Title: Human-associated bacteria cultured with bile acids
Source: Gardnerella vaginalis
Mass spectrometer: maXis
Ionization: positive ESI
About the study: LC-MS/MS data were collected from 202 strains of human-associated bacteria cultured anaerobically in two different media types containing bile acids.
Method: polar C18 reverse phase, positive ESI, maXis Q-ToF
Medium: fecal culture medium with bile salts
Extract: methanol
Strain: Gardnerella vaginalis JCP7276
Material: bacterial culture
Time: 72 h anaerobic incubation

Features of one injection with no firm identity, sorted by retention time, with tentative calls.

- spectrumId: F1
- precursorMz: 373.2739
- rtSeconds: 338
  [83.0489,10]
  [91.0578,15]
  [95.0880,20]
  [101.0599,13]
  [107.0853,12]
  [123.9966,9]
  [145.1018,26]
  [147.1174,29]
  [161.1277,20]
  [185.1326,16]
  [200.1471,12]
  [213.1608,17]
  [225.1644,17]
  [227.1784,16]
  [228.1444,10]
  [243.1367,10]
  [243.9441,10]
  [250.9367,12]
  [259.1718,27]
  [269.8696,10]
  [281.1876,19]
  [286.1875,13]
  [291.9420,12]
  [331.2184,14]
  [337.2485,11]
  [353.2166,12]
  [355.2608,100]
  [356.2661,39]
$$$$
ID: Ion formula C24H37O3+; adduct and structure open.

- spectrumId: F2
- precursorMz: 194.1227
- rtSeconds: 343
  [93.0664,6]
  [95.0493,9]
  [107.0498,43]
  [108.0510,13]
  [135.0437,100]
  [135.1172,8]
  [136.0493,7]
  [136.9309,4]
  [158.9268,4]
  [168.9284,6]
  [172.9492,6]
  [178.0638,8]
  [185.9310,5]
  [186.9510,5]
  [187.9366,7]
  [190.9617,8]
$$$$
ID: No annotation.

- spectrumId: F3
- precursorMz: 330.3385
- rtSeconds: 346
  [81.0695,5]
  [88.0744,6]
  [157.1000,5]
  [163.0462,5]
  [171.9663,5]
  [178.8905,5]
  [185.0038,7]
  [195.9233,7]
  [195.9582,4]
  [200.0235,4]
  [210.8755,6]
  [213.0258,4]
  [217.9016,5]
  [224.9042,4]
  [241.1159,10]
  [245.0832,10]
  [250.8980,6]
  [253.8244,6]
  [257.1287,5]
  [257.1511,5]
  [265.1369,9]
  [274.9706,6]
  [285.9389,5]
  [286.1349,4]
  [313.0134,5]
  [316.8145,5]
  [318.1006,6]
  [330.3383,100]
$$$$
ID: Ion formula probably C20H44NO2+. A better scan would help confirm this.

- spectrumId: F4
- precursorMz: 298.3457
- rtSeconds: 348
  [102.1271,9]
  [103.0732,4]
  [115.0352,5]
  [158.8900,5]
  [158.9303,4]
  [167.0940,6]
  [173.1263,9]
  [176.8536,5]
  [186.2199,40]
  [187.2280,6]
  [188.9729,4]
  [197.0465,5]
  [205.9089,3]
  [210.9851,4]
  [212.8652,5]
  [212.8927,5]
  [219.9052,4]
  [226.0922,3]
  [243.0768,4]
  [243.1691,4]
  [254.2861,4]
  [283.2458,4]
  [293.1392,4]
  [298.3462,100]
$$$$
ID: Ion formula C20H44N+; adduct and structure open. A better scan would help confirm this.

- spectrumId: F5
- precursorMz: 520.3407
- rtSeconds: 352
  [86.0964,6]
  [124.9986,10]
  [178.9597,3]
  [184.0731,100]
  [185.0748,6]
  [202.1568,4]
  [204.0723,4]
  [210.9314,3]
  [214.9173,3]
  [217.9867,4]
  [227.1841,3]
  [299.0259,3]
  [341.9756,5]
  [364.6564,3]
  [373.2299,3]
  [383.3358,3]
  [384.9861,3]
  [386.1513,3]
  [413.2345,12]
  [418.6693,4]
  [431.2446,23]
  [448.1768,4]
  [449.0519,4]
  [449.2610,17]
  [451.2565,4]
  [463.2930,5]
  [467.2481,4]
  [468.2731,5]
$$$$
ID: A weak lead: LPC 18:2, C26H50NO7P, [M+H]+.
Peaks:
86.0964 C5H12N+
184.0731 C5H15NO4P+
431.2446 C21H38NO6P+•

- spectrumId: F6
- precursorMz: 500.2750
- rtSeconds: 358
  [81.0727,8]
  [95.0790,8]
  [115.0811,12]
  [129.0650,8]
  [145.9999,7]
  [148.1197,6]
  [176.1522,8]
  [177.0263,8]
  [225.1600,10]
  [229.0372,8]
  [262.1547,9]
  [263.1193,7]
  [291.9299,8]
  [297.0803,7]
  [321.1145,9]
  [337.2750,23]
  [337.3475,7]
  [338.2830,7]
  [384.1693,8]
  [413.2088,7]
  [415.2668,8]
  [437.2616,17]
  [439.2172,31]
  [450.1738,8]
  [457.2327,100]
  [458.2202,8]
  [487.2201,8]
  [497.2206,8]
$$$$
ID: Probably LPE 18:2, C23H44NO7P, as [M+Na]+.
Peaks:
145.9999 C4H5NO3P+
262.1547 C10H26NNaO3P+
337.2750 C21H37O3+
413.2088 C21H34O6P+
457.2327 C21H39NaO7P+

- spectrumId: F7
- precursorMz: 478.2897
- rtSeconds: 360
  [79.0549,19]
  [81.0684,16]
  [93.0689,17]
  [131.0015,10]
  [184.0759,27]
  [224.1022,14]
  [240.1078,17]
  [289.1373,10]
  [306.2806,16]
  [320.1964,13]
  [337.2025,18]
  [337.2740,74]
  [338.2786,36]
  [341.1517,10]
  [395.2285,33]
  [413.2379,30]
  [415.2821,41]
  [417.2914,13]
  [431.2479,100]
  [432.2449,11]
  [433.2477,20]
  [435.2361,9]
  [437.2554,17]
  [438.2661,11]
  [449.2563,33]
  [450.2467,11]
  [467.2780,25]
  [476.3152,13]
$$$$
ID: Ion formula C23H45NO7P+; adduct and structure open. A better scan would help confirm this.

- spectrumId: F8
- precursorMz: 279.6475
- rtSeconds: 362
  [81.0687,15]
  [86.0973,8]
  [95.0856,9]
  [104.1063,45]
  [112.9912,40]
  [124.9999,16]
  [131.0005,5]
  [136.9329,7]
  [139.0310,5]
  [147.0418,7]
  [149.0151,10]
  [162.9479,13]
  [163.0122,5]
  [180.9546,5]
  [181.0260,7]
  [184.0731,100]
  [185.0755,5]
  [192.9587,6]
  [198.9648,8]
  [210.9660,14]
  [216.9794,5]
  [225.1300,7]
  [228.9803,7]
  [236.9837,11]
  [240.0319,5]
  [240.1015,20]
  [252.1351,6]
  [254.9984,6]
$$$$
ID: No confident match or formula.

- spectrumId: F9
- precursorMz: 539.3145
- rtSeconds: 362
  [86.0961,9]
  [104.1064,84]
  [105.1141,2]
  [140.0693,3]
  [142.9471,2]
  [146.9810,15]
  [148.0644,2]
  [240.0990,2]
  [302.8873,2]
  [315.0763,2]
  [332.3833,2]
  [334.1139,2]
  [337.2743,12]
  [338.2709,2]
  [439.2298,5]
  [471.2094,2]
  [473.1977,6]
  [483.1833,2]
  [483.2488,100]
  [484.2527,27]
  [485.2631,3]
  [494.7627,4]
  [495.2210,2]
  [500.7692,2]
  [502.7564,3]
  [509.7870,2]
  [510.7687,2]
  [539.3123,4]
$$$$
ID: By mass alone: 104.1064 C5H14NO+, 86.0961 C5H12N+.

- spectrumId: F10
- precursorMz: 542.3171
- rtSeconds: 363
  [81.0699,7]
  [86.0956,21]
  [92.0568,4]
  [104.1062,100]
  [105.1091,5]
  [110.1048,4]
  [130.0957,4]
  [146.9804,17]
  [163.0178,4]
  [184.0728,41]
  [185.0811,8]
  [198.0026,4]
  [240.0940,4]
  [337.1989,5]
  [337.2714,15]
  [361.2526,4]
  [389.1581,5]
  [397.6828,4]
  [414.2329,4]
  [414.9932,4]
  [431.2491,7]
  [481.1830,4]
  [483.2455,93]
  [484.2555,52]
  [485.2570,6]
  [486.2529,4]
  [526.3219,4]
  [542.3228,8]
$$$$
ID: By mass alone: 104.1062 C5H14NO+, 86.0956 C5H12N+, 81.0699 C6H9+.

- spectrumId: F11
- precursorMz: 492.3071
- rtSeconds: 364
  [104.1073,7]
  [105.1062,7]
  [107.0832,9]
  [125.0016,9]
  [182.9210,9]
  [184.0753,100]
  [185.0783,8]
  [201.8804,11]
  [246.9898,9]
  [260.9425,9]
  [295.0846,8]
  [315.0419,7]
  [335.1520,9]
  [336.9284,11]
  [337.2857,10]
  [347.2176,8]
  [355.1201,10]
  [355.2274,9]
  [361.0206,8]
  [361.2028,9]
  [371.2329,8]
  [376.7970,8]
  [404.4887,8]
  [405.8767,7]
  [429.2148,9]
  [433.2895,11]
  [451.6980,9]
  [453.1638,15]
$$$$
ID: A weak lead: LPC 16:2, C24H46NO7P, [M+H]+.
Peaks:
104.1073 C5H14NO+
184.0753 C12H10NO+
337.2857 C18H42O3P+
355.2274 C23H31O3+
371.2329 C20H36O4P+

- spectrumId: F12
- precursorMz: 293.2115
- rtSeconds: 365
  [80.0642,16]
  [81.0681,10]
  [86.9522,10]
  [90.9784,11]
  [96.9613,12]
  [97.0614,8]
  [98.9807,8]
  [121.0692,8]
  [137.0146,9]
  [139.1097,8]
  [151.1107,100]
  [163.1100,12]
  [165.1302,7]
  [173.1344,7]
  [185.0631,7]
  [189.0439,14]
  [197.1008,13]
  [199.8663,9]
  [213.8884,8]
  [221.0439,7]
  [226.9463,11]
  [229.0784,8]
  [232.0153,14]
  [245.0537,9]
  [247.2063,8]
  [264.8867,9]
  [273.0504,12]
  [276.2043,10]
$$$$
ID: Ion formula probably C18H29O3+. A better scan would help confirm this. Much of the strong signal is not assigned to this ion.

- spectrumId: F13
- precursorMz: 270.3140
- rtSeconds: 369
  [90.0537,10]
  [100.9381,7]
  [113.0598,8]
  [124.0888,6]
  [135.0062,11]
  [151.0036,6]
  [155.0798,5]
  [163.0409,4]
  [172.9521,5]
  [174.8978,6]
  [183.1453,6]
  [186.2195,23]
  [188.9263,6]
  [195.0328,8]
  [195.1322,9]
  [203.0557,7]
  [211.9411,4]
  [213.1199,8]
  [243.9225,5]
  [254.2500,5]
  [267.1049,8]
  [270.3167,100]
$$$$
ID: Ion formula probably C18H40N+. A better scan would help confirm this.

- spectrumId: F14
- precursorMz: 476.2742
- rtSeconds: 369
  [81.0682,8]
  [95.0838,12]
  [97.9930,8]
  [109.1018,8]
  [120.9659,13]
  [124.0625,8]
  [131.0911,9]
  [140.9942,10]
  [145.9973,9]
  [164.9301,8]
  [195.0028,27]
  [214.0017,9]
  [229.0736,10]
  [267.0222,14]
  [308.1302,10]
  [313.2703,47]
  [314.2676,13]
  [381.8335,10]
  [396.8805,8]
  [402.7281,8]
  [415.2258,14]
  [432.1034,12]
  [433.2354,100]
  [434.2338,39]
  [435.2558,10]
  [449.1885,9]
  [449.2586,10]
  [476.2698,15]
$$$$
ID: Ion formula C21H44NNaO7P+; adduct and structure open.

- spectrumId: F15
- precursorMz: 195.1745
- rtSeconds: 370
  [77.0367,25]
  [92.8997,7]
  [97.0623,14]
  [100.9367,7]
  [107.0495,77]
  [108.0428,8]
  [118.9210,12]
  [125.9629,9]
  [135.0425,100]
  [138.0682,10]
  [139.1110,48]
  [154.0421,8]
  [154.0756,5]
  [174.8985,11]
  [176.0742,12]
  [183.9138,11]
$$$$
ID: C13H23O+; most likely C13H22O as [M+H]+. No structure assigned. Much of the strong signal is not assigned to this ion.

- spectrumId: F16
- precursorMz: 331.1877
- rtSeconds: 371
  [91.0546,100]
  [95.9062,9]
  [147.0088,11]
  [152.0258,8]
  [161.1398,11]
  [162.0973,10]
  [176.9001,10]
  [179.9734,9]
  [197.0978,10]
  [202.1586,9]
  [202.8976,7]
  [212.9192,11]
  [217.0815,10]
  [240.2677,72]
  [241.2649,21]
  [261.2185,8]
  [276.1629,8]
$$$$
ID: By mass alone: 161.1398 C6H17N4O+, 91.0546 C7H7+.

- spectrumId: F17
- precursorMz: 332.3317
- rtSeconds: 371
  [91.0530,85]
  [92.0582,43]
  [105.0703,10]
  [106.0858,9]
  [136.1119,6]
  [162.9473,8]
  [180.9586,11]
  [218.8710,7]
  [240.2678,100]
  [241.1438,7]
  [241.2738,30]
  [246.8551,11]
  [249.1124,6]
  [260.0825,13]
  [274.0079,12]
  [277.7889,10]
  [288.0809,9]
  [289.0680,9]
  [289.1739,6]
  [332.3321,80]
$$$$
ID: Ion formula C23H42N+; adduct and structure open. A better scan would help confirm this.

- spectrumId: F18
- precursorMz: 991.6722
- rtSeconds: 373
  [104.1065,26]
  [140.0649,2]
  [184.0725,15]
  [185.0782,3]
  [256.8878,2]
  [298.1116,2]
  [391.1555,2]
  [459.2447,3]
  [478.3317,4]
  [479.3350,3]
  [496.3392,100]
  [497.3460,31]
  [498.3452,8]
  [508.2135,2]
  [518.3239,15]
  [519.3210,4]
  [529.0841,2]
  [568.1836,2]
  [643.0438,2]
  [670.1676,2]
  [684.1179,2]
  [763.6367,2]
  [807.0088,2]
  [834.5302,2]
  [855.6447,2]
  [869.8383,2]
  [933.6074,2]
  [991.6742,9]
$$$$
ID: Ion formula probably C48H101N2O14P2+.
Peaks:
104.1065 C5H14NO+
184.0725 C5H15NO4P+
991.6742 precursor

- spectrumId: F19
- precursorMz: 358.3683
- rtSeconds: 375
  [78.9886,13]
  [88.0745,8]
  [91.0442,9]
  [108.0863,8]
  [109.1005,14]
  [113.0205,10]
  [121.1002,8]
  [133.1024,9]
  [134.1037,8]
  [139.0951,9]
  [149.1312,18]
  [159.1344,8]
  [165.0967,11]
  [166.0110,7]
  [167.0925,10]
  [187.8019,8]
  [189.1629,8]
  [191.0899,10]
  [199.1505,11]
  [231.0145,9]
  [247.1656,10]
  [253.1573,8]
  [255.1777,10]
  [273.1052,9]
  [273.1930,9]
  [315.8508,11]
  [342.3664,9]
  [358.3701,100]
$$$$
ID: Ion formula probably C22H48NO2+.
